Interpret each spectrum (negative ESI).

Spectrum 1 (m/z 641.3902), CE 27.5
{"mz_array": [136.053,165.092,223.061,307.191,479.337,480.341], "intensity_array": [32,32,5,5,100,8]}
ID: Tentative composition C34H57O11-. (p = 0.51).
Peak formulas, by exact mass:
136.053: C8H8O2-•
165.092: C10H13O2-
223.061: C11H11O5-
307.191: C18H27O4-
479.337: C28H47O6-

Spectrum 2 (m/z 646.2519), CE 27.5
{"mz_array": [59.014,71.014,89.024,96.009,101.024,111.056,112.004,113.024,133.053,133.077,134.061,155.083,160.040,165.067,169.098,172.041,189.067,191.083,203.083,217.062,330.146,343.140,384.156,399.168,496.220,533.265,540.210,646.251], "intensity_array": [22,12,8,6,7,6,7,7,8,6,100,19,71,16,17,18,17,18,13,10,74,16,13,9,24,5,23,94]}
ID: By mass alone: 169.098 C8H13N2O2-, 155.083 C7H11N2O2-, 133.077 C8H9N2-, 113.024 C5H5O3-, 112.004 C4H2NO3-, 111.056 C5H7N2O-, 101.024 C4H5O3-, 96.009 C4H2NO2-, 89.024 C3H5O3-, 71.014 C3H3O2-, 59.014 C2H3O2-. Ranked ion formulas (unconfirmed): C33H36N5O9- (score 0.20, explains 100%). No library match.

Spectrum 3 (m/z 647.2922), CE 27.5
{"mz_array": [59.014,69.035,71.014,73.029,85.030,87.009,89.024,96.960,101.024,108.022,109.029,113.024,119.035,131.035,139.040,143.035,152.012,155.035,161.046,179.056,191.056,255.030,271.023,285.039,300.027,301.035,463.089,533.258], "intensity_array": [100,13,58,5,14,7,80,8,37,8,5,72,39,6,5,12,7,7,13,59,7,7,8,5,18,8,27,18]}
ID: Tentative composition C30H47O15-. (p = 0.68).
Peak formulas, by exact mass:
59.014: C2H3O2-
69.035: C4H5O-
71.014: C3H3O2-
73.029: C3H5O2-
85.030: C4H5O2-
87.009: C3H3O3-
89.024: C3H5O3-
101.024: C4H5O3-
109.029: C6H5O2-
113.024: C5H5O3-
119.035: C4H7O4-
131.035: C5H7O4-
139.040: C7H7O3-
143.035: C6H7O4-
155.035: C7H7O4-
161.046: C6H9O5-
179.056: C6H11O6-
191.056: C7H11O6-
300.027: C15H8O7-•
301.035: C15H9O7-

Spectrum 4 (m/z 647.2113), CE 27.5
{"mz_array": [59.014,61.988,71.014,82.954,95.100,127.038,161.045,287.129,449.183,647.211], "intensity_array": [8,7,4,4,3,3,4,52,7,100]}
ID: By mass alone: 71.014 C3H3O2-, 59.014 C2H3O2-. Formula: undetermined. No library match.

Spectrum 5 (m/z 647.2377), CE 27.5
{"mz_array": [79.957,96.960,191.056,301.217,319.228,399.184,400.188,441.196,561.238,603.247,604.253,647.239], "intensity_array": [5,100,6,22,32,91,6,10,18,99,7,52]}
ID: Precursor loses CO2 to 603.247, C3H2O3 to 561.238. Formula: undetermined. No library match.

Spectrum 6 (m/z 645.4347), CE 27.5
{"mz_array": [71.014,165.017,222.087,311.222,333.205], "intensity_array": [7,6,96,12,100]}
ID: By mass alone: 71.014 C3H3O2-. Formula: undetermined. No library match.

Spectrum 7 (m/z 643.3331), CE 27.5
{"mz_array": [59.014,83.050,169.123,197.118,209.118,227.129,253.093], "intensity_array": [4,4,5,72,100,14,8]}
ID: C32H51O13-; most likely C32H52O13 as [M-H]-. No structure assigned. (p = 0.72).
Peak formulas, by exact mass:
59.014: C2H3O2-
83.050: C5H7O-
169.123: C10H17O2-
197.118: C11H17O3-
209.118: C12H17O3-
227.129: C12H19O4-
253.093: C9H17O8-

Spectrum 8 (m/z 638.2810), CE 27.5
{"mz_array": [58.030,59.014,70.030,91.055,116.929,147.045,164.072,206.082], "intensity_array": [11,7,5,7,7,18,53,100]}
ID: Tentative composition C31H44NO13-. (p = 0.66).
Peak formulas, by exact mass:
58.030: C2H4NO-
59.014: C2H3O2-
70.030: C3H4NO-
91.055: C7H7-
147.045: C9H7O2-
164.072: C9H10NO2-
206.082: C11H12NO3-

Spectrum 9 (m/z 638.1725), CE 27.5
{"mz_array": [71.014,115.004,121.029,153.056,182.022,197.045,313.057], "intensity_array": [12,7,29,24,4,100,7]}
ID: By mass alone: 153.056 C8H9O3-, 115.004 C4H3O4-, 71.014 C3H3O2-. Formula: undetermined. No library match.

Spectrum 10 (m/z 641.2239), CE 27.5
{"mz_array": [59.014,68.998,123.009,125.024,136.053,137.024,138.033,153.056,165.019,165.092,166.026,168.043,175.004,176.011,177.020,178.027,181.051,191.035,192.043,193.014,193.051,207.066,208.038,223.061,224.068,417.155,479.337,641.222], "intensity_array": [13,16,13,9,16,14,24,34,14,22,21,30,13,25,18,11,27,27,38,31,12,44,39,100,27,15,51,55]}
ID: By mass alone: 153.056 C8H9O3-, 59.014 C2H3O2-. Formula: undetermined. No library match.

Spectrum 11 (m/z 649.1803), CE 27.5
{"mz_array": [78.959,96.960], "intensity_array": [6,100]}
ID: Ranked ion formulas (unconfirmed): C20H42O19PS- (score 0.09, explains 91%). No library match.

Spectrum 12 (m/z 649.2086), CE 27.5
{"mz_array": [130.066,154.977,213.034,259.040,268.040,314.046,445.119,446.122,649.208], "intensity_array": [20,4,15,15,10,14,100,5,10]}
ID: By mass alone: 130.066 C9H8N-. Ranked ion formulas (unconfirmed): C32H39Cl2N2O8- (score 0.10, explains 100%). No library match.

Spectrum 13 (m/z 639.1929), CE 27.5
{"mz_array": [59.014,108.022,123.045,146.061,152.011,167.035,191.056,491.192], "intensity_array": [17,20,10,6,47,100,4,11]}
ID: C29H35O16-; most likely C29H36O16 as [M-H]-. No structure assigned. (p = 0.79).
Peak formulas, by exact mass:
59.014: C2H3O2-
108.022: C6H4O2-•
123.045: C7H7O2-
152.011: C7H4O4-•
167.035: C8H7O4-
191.056: C7H11O6-
491.192: C25H31O10-

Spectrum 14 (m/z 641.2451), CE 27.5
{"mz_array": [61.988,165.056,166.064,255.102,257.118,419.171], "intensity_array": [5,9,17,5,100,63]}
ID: C30H41O15-; most likely C28H38O13 as [M+CH3COO]-. No structure assigned. (p = 0.89).
Peak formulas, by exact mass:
165.056: C9H9O3-
166.064: C9H10O3-•
255.102: C16H15O3-
257.118: C16H17O3-
419.171: C22H27O8-

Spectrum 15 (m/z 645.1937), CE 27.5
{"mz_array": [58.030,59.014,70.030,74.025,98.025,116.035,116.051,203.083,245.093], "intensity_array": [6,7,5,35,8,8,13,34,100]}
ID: Ranked ion formulas (unconfirmed): C30H33N2O14- (score 0.62, explains 94%). Top candidate: [M-H]- of C30H34N2O14. If C30H33N2O14-: fragment formulas: 245.093 C13H13N2O3-, 203.083 C11H11N2O2-, 116.051 C8H6N-, 116.035 C4H6NO3-, 98.025 C4H4NO2-, 74.025 C2H4NO2-, 70.030 C3H4NO-, 59.014 C2H3O2-, 58.030 C2H4NO-. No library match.

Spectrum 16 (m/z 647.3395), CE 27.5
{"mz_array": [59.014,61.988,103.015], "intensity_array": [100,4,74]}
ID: By mass alone: 59.014 C2H3O2-. Ranked ion formulas (unconfirmed): C30H51N2O13- (score 0.48, explains 74%). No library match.

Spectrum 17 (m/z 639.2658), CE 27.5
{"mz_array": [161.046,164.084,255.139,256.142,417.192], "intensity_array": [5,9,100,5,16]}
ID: Tentative composition C31H43O14-. (p = 0.88).
Peak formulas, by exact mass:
161.046: C6H9O5-
255.139: C17H19O2-
417.192: C23H29O7-

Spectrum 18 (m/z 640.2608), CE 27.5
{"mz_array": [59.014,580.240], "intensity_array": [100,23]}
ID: Tentative composition C30H42NO14-. (p = 0.61).
Peak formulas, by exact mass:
59.014: C2H3O2-
580.240: C28H38NO12- (C2H4O2 lost)

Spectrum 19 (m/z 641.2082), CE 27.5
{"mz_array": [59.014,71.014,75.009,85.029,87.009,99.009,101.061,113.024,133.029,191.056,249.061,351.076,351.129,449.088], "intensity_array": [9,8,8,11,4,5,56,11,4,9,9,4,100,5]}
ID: Tentative composition C29H37O16-. (p = 0.78).
Peak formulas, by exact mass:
59.014: C2H3O2-
71.014: C3H3O2-
75.009: C2H3O3-
85.029: C4H5O2-
87.009: C3H3O3-
99.009: C4H3O3-
101.061: C5H9O2-
113.024: C5H5O3-
133.029: C8H5O2-
191.056: C7H11O6-
249.061: C9H13O8-
351.129: C14H23O10-

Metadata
Source given for the study: Stemona japonica
MS platform: Q Exactive
Data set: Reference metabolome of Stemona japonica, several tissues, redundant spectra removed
